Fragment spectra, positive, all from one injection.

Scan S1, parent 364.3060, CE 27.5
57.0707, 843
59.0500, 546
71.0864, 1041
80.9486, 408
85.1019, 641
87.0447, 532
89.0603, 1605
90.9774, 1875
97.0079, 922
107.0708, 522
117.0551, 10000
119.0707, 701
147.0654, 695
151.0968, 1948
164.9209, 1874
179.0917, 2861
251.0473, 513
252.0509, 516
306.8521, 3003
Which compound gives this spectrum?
[M+NH4]+ of C19H38O5; a weak lead is methyl 2-[2-(2-dodecoxyethoxy)ethoxy]acetate, CCCCCCCCCCCCOCCOCCOCC(=O)OC or something close to it. The spectrum may be mixed. Observed at 182 s.
Peaks: 57.0707 C4H9+; 59.0500 C3H7O+; 71.0864 C5H11+; 85.1019 C6H13+; 87.0447 C4H7O2+; 107.0708 C4H11O3+; 117.0551 C5H9O3+; 119.0707 C5H11O3+; 147.0654 C6H11O4+; 151.0968 C6H15O4+; 179.0917 C7H15O5+
Ranked candidates for C19H38O5 [M+NH4]+: methyl 2-[2-(2-dodecoxyethoxy)ethoxy]acetate, CCCCCCCCCCCCOCCOCCOCC(=O)OC: 0.53; none of these: 0.47

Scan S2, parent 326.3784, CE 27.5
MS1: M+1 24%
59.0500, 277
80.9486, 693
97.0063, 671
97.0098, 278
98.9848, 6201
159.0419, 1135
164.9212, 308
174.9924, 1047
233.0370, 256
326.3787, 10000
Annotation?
Tentative composition C22H48N+. This spectrum alone may not be enough to confirm it. Observed at 182 s.

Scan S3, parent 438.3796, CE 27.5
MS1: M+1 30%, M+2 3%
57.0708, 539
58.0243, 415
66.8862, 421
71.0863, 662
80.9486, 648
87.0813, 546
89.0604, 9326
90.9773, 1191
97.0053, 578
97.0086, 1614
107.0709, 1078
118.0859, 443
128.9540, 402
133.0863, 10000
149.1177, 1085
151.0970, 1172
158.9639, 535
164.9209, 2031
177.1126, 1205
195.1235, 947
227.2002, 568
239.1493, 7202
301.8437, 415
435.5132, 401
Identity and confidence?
C23H52NO6+; most likely C23H48O6 as [M+NH4]+. No structure assigned. Observed at 183 s.
Peaks: 57.0708 C4H9+; 71.0863 C5H11+; 87.0813 C5H11O+; 107.0709 C4H11O3+; 149.1177 C7H17O3+; 151.0970 C6H15O4+; 195.1235 C8H19O5+; 227.2002 C14H27O2+; 239.1493 C10H23O6+
Ranked candidates for C23H48O6 [M+NH4]+: 2-[2-[2-[2-(2-tridecoxyethoxy)ethoxy]ethoxy]ethoxy]ethanol, CCCCCCCCCCCCCOCCOCCOCCOCCOCCO: 0.15; CCCCCCCCCCCC(C)OCCOCCOCCOCCOCCO (in silico): 0.08; none of these: 0.77

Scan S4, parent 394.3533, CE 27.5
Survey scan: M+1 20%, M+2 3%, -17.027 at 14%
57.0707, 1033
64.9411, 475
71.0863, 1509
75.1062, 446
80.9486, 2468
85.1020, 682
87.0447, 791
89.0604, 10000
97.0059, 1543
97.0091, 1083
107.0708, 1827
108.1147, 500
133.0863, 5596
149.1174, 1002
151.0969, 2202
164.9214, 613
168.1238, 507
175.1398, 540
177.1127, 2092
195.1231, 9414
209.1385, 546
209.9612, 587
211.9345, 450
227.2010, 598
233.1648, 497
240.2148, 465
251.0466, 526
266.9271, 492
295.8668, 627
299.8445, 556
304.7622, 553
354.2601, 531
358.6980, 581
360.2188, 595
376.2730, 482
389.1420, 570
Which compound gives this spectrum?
C21H48NO5+; most likely C21H44O5 as [M+NH4]+. No structure assigned. Observed at 184 s.
Peaks: 57.0707 C4H9+; 71.0863 C5H11+; 85.1020 C6H13+; 87.0447 C4H7O2+; 107.0708 C4H11O3+; 149.1174 C7H17O3+; 151.0969 C6H15O4+; 195.1231 C8H19O5+; 209.1385 C9H21O5+
Ranked candidates for C21H44O5 [M+NH4]+: 2-[2-[2-(2-tridecoxyethoxy)ethoxy]ethoxy]ethanol, CCCCCCCCCCCCCOCCOCCOCCOCCO: 0.23; CCCCCCCCCCCC(C)OCCOCCOCCOCCO (in silico): 0.04; none of these: 0.73

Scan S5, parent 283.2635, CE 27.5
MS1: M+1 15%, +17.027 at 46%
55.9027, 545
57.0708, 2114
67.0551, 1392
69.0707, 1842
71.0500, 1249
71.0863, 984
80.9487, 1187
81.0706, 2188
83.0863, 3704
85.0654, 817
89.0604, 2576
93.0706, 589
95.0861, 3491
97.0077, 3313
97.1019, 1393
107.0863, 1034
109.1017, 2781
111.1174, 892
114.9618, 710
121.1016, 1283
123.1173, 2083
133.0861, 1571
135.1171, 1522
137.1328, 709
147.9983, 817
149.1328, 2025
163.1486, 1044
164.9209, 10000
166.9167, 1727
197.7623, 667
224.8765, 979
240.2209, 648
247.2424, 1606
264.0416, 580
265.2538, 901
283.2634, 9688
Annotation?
C18H35O2+; most likely C18H34O2 as [M+H]+. No structure assigned. Observed at 184 s.
Peaks: 57.0708 C4H9+; 67.0551 C5H7+; 69.0707 C5H9+; 71.0500 C4H7O+; 71.0863 C5H11+; 81.0706 C6H9+; 83.0863 C6H11+; 85.0654 C5H9O+; 93.0706 C7H9+; 95.0861 C7H11+; 97.1019 C7H13+; 107.0863 C8H11+; 109.1017 C8H13+; 111.1174 C8H15+; 121.1016 C9H13+; 123.1173 C9H15+; 135.1171 C10H15+; 137.1328 C10H17+; 149.1328 C11H17+; 247.2424 C18H31+; 265.2538 C18H33O+; 283.2634 C18H35O2+ precursor

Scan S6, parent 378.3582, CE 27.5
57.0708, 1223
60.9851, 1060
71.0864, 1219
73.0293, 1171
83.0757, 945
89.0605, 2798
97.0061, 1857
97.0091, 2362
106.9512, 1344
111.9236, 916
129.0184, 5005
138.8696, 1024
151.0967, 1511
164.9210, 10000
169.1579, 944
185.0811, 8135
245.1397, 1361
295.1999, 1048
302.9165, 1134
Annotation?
Tentative composition C21H48NO4+. This spectrum alone may not be enough to confirm it. The spectrum may be mixed. Observed at 185 s.

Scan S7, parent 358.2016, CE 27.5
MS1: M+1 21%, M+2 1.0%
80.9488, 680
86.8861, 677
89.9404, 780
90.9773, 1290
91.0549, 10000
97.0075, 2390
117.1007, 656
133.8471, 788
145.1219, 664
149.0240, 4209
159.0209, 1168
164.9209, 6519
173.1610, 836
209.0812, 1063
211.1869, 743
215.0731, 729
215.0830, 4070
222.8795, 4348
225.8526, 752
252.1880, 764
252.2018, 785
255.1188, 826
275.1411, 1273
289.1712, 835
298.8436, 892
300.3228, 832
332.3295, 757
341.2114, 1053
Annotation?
Tentative composition C21H28NO4+. This spectrum alone may not be enough to confirm it. Some main peaks are unassigned, so the spectrum may be mixed. Observed at 186 s.

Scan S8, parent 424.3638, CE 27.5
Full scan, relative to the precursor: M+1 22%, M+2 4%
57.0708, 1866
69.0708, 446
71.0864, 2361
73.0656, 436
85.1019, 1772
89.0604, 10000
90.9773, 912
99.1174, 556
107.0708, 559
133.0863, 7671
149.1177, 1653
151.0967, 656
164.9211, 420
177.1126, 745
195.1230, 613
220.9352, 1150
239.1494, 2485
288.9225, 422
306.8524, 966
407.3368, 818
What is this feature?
[M+NH4]+ of C22H46O6; a weak lead is Laureth-5, CCCCCCCCCCCCOCCOCCOCCOCCOCCO or something close to it. Observed at 186 s.
Peaks: 57.0708 C4H9+; 69.0708 C5H9+; 71.0864 C5H11+; 73.0656 C4H9O+; 85.1019 C6H13+; 99.1174 C7H15+; 107.0708 C4H11O3+; 149.1177 C7H17O3+; 151.0967 C6H15O4+; 195.1230 C8H19O5+; 239.1494 C10H23O6+; 407.3368 C22H47O6+
Ranked candidates for C22H46O6 [M+NH4]+: Laureth-5, CCCCCCCCCCCCOCCOCCOCCOCCOCCO: 0.67; CCCCCC(C)CCCCCOCCOCCOCCOCCOCCO: 0.07; CCCCCCCCC(C)CCOCCOCCOCCOCCOCCO: 0.06; CCCCCCC(C)CCCCOCCOCCOCCOCCOCCO: 0.03; none of these: 0.17

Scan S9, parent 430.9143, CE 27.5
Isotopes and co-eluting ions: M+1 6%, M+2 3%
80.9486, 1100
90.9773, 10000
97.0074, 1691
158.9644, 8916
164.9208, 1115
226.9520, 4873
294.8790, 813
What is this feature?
Likely salt cluster ion: C6H6O12Na7+. Observed at 187 s.

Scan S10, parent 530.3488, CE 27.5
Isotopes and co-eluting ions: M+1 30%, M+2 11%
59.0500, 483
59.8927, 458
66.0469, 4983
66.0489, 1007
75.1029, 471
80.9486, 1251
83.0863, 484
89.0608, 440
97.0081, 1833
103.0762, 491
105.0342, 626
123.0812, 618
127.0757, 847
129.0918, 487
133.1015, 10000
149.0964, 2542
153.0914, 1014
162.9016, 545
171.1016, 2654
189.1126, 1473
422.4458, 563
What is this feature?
C31H48NO6+; most likely C31H44O6 as [M+NH4]+. No structure assigned. A better scan would help confirm this. Observed at 187 s.
Peaks: 59.0500 C3H7O+; 83.0863 C6H11+; 103.0762 C5H11O2+; 105.0342 C7H5O+; 123.0812 C8H11O+; 127.0757 C7H11O2+; 129.0918 C7H13O2+; 133.1015 C10H13+; 149.0964 C10H13O+; 153.0914 C9H13O2+; 171.1016 C9H15O3+; 189.1126 C9H17O4+

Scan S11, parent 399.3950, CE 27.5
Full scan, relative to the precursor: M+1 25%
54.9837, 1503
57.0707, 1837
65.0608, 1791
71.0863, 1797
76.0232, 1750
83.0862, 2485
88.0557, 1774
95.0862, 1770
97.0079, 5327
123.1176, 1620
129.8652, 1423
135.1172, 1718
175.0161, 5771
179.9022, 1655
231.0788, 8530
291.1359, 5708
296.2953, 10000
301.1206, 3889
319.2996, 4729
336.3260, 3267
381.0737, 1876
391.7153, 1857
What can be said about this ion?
By mass alone: 135.1172 C10H15+, 123.1176 C9H15+, 95.0862 C7H11+. No confident formula. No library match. Observed at 187 s.

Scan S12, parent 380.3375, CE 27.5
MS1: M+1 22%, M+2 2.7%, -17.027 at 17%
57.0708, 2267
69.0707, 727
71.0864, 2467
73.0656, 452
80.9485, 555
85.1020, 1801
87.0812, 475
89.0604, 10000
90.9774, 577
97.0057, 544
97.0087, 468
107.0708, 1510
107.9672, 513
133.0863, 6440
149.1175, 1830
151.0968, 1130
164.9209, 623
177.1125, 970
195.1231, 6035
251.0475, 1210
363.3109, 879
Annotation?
[M+NH4]+ of C20H42O5; a weak lead is 3,6,9,12-Tetraoxatetracosan-1-ol, CCCCCCCCCCCCOCCOCCOCCOCCO or something close to it. Observed at 189 s.
Peaks: 57.0708 C4H9+; 69.0707 C5H9+; 71.0864 C5H11+; 73.0656 C4H9O+; 85.1020 C6H13+; 87.0812 C5H11O+; 107.0708 C4H11O3+; 149.1175 C7H17O3+; 151.0968 C6H15O4+; 195.1231 C8H19O5+; 363.3109 C20H43O5+
Ranked candidates for C20H42O5 [M+NH4]+: 3,6,9,12-Tetraoxatetracosan-1-ol, CCCCCCCCCCCCOCCOCCOCCOCCO: 0.58; 2-[2-[2-(2-dodecan-2-yloxyethoxy)ethoxy]ethoxy]ethanol, CCCCCCCCCCC(C)OCCOCCOCCOCCO: 0.15; none of these: 0.27

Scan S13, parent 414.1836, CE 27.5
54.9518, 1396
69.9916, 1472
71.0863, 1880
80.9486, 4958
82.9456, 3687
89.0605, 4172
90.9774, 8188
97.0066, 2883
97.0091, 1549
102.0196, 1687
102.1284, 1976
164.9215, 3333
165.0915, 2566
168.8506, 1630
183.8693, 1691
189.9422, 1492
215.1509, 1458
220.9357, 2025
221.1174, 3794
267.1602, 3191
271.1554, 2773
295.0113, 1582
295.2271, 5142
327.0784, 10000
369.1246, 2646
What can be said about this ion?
By mass alone: 165.0915 C10H13O2+, 102.1284 C6H16N+. No confident formula. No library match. The spectrum may be mixed. Observed at 189 s.

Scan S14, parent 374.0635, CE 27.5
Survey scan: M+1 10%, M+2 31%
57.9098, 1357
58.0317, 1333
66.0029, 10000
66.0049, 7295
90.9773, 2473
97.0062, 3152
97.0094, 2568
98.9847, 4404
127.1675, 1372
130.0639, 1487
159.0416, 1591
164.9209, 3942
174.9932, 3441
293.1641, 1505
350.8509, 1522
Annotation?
Reads as inorganic or metal-containing ion. A better scan would help confirm this. Observed at 190 s.

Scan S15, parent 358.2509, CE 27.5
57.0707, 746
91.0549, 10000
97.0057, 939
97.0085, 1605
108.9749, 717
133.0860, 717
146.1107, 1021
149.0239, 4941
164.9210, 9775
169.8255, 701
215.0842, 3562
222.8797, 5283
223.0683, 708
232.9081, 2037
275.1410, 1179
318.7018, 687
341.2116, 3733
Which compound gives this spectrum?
By mass alone: 133.0860 C6H13O3+, 91.0549 C7H7+. No confident formula. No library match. The spectrum may be mixed. Observed at 190 s.

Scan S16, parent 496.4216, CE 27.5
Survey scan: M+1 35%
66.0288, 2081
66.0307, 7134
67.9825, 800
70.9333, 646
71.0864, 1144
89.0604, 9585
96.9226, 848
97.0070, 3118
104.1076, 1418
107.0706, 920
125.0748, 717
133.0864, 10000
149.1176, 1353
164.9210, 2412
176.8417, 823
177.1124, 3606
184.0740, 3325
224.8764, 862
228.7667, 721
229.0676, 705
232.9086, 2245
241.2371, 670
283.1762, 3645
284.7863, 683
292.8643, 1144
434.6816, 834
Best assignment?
By mass alone: 149.1176 C7H17O3+, 133.0864 C6H13O3+, 107.0706 C4H11O3+, 104.1076 C5H14NO+. No confident formula. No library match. Observed at 190 s.

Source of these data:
Acquired on: Thermo Q Exactive Orbitrap
Sample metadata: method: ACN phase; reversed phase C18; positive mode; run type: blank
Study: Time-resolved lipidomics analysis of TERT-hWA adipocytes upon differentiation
